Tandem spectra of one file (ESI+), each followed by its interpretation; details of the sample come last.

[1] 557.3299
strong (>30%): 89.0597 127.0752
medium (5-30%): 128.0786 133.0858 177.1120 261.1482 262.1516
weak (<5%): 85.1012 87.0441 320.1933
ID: Fragments with one fitting formula: 133.0858 C6H13O3+, 127.0752 C7H11O2+, 89.0597 C4H9O2+. Commonly read as 133.0858 (polyethylene glycol unit), 89.0597 (polyethylene glycol unit), though other structures fit. No confident formula. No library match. Retention 6.7 min.

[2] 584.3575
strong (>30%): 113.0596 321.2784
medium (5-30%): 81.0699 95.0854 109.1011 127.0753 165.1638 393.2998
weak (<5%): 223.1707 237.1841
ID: Tentative formulas, best first: C34H50NO7+ (score 0.78, explains 78%). Assuming C34H50NO7+: peaks explained: 393.2998 C24H41O4+, 321.2784 C21H37O2+, 237.1841 C15H25O2+, 165.1638 C12H21+, 127.0753 C7H11O2+, 113.0596 C6H9O2+, 109.1011 C8H13+, 95.0854 C7H11+, 81.0699 C6H9+. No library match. Retention 6.7 min.

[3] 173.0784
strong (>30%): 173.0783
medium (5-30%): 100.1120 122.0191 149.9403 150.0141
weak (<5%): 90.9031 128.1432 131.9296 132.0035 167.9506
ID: Ion formula probably C6H14NaO4+. This spectrum alone may not be enough to confirm it. Retention 9.8 min.

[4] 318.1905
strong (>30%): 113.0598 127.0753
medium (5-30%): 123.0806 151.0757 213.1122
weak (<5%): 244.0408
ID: Ion formula probably C15H28NO6+. Estimated probability 0.81. Retention 8.8 min.
Assigned peaks: 213.1122 C11H17O4+; 151.0757 C9H11O2+; 127.0753 C7H11O2+; 123.0806 C8H11O+; 113.0598 C6H9O2+

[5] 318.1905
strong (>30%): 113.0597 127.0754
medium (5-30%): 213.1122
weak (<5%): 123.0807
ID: Ion formula probably C15H28NO6+. Estimated probability 0.82. Retention 8.0 min.
Assigned peaks: 213.1122 C11H17O4+; 127.0754 C7H11O2+; 123.0807 C8H11O+; 113.0597 C6H9O2+

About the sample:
Organism: Homo sapiens
Acquired on: Q Exactive
Sample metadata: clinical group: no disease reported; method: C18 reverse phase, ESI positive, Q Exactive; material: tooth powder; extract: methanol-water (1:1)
Study: phase2 1000 teeth
Repository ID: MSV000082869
